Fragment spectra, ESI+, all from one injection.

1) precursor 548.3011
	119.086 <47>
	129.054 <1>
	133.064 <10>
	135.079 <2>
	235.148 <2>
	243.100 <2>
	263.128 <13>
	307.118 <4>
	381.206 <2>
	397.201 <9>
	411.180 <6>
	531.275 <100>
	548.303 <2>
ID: Ion C33H42NO6+, likely [M+NH4]+ of C33H38O6; structure open. (p = 0.90). Observed at 3.0 min.
Peak formulas, by exact mass: 548.303 C33H42NO6+ precursor | 531.275 C33H39O6+ (loss of NH3) | 411.180 C24H27O6+ | 397.201 C24H29O5+ | 263.128 C15H19O4+ | 133.064 C9H9O+ | 119.086 C9H11+

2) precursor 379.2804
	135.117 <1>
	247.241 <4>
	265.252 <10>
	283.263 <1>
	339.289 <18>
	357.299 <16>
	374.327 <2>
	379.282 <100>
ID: Ion formula probably C21H40NaO4+. (p = 0.54). Observed at 2.9 min.
Peak formulas, by exact mass: 379.282 C21H40NaO4+ precursor | 283.263 C18H35O2+ (loss of C3H5NaO2) | 135.117 C10H15+

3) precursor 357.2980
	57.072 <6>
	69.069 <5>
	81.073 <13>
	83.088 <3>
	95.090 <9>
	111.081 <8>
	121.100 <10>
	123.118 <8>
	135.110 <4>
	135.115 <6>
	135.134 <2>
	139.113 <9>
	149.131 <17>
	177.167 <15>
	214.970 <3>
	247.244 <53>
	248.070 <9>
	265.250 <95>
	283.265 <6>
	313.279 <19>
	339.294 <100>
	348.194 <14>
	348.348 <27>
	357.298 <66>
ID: Composition C21H41O4+; not identified further. A better scan would help confirm this. Much of the strong signal is not assigned to this ion. Observed at 2.9 min.

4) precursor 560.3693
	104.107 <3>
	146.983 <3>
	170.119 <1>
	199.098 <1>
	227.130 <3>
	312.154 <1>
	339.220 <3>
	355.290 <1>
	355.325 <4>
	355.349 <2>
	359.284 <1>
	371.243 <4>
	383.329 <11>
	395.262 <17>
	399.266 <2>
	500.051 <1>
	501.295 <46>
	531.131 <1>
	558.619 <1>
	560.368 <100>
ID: Probably LPC 19:0, C27H56NO7P, as [M+Na]+. (p = 0.74). Observed at 3.0 min.
Peak formulas, by exact mass: 560.368 C27H56NNaO7P+ precursor | 501.295 C24H47NaO7P+ (loss of C3H9N) | 146.983 C2H5NaO4P+ | 104.107 C5H14NO+

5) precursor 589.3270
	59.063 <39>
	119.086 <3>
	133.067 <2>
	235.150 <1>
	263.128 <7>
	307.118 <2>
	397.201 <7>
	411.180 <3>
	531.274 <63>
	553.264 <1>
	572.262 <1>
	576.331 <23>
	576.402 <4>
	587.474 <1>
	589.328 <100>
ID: Ion formula probably C35H45N2O6+. Another ion of the same compound would help confirm this. (p = 0.69). Observed at 2.8 min.
Peak formulas, by exact mass: 589.328 C35H45N2O6+ precursor | 531.274 C33H39O6+ (loss of C2H6N2) | 411.180 C24H27O6+ | 397.201 C24H29O5+ | 263.128 C15H19O4+ | 119.086 C9H11+

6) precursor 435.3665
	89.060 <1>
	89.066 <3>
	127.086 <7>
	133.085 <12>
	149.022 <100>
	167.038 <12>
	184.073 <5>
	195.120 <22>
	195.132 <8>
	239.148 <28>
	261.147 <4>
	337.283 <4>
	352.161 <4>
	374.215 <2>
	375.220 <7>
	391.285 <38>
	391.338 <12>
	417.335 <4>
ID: Ion formula probably C24H51O6+. A better scan would help confirm this. Observed at 2.6 min.

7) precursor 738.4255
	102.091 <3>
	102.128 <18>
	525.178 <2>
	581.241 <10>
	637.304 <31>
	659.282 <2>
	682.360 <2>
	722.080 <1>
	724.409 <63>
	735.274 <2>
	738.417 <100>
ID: Formula candidates: C35H64NO15+ (88% of fragment height). Low-mass fragments fit 102.128 C6H16N+. Observed at 2.7 min.

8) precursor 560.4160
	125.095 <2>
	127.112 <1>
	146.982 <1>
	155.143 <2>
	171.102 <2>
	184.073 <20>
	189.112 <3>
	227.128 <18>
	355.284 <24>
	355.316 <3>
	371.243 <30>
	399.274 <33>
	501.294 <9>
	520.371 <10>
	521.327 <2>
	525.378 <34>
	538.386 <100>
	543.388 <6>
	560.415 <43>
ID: Composition C30H58NO8+; not identified further. Likely class: Glycerolipids. A better scan would help confirm this. (p = 0.98). Observed at 2.7 min.
Peak formulas, by exact mass: 560.415 C30H58NO8+ precursor | 543.388 C30H55O8+ (loss of NH3) | 525.378 C30H53O7+ (loss of H2O + NH3) | 399.274 C22H39O6+ | 371.243 C20H35O6+ | 355.284 C21H39O4+ | 227.128 C12H19O4+ | 184.073 C9H12O4+•

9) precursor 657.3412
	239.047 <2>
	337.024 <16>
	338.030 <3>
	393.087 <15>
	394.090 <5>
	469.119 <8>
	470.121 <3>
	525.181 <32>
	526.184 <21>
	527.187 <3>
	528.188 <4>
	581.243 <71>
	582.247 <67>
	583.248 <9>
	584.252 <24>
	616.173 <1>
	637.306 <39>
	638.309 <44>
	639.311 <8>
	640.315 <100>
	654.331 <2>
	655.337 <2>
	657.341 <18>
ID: Formula candidates: C39H44F3N4O2+ (59% of fragment height); C32H53N2O10S+ (59% of fragment height). Neutral losses: NH3 to 640.315. Observed at 2.7 min.

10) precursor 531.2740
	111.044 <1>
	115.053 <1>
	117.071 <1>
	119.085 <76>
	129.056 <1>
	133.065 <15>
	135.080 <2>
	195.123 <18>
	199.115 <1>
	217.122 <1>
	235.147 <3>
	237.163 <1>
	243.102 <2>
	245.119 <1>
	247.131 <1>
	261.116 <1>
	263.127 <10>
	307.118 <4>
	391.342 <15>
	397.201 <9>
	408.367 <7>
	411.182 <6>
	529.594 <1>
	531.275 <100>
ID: Ion formula probably C33H39O6+. Another ion of the same compound would help confirm this. (p = 0.60). Observed at 2.7 min.
Peak formulas, by exact mass: 531.275 C33H39O6+ precursor | 411.182 C24H27O6+ | 397.201 C24H29O5+ | 307.118 C16H19O6+ | 263.127 C15H19O4+ | 235.147 C18H19+ | 195.123 C8H19O5+ | 133.065 C9H9O+ | 119.085 C9H11+

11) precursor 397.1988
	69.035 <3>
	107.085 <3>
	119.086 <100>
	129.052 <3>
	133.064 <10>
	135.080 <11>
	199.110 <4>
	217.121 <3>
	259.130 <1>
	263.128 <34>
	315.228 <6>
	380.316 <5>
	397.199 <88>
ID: Composition C24H29O5+; not identified further. (p = 0.94). Observed at 2.7 min.
Peak formulas, by exact mass: 397.199 C24H29O5+ precursor | 263.128 C15H19O4+ | 199.110 C14H15O+ | 135.080 C9H11O+ | 133.064 C9H9O+ | 119.086 C9H11+
Possible structures for C24H30O6 [M+H-H2O]+ (probability): Dimethyldibenzylidene sorbitol, Cc1ccc(C2OC3COC(c4ccc(C)c(C)c4)OC3C(C(O)CO)O2)cc1C 0.21 | Cc1ccc(C)c(C2OC3COC(c4cc(C)ccc4C)OC3C(C(O)CO)O2)c1 0.04 | not listed 0.75

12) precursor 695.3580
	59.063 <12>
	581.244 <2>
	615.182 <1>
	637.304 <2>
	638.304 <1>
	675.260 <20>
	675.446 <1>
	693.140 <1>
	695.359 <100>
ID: Ion formula probably C35H57N2O8P2+. Another ion of the same compound would help confirm this. Observed at 2.7 min.

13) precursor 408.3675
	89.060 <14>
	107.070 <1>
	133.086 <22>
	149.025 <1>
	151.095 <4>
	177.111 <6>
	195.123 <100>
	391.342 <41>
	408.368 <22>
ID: [M+NH4]+ of C22H46O5; a weak lead is 2-[2-[2-(2-tetradecoxyethoxy)ethoxy]ethoxy]ethanol, CCCCCCCCCCCCCCOCCOCCOCCOCCO or something close to it. Likely class: Organooxygen compounds. (p = 0.51). Observed at 2.7 min.
Peak formulas, by exact mass: 408.368 C22H50NO5+ precursor | 391.342 C22H47O5+ (loss of NH3) | 195.123 C8H19O5+
Possible structures for C22H46O5 [M+NH4]+ (probability): 2-[2-[2-(2-tetradecoxyethoxy)ethoxy]ethoxy]ethanol, CCCCCCCCCCCCCCOCCOCCOCCOCCO 0.51 | not listed 0.49

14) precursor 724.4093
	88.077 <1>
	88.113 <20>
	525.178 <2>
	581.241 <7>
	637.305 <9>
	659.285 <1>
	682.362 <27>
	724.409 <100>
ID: Formula candidates: C34H62NO15+ (90% of fragment height). Neutral losses: C3H6 to 682.362. Low-mass fragments fit 88.113 C5H14N+. Observed at 2.7 min.

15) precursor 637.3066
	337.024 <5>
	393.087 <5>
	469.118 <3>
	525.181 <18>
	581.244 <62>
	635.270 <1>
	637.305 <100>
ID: Ion formula probably C33H51O8P2+. Another ion of the same compound would help confirm this. (p = 0.74). Observed at 2.6 min.
Peak formulas, by exact mass: 637.305 C33H51O8P2+ precursor | 581.244 C29H43O8P2+ (loss of C4H8) | 525.181 C25H35O8P2+ | 469.118 C21H27O8P2+ | 393.087 C15H23O8P2+

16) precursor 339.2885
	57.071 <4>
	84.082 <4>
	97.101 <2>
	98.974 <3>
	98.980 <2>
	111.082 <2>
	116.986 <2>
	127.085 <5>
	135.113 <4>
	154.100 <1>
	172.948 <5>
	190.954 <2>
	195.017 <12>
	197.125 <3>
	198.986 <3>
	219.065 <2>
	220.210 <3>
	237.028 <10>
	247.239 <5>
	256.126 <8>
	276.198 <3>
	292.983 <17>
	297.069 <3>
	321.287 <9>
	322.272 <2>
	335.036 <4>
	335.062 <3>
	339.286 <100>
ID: Low-mass fragments fit 97.101 C7H13+, 84.082 C5H10N+, 57.071 C4H9+. Observed at 2.9 min.

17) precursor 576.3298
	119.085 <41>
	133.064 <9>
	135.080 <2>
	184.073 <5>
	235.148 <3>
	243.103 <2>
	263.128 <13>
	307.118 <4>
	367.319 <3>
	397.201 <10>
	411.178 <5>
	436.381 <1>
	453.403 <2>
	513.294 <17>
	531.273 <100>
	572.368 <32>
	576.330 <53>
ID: Neutral losses: C2H7N to 531.273. Low-mass fragments fit 119.085 C9H11+. Observed at 2.6 min.

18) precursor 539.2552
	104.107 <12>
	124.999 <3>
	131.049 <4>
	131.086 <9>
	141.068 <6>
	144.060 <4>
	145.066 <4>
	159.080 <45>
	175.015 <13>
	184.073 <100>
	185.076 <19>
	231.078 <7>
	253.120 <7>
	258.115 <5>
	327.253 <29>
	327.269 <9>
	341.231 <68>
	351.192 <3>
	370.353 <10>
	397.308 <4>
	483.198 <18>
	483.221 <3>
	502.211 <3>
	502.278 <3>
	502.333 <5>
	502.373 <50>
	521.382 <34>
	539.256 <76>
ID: Low-mass fragments fit 131.086 C10H11+, 104.107 C5H14NO+. Observed at 3.0 min.

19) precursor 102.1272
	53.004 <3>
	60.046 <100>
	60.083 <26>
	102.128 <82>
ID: Ion formula probably C6H16N+. A better scan would help confirm this. Observed at 3.0 min.

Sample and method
Organism or sample type: Mus musculus
Treatment: maternal Western diet plus BPA
Material: plasma
Time: 10 months
Project: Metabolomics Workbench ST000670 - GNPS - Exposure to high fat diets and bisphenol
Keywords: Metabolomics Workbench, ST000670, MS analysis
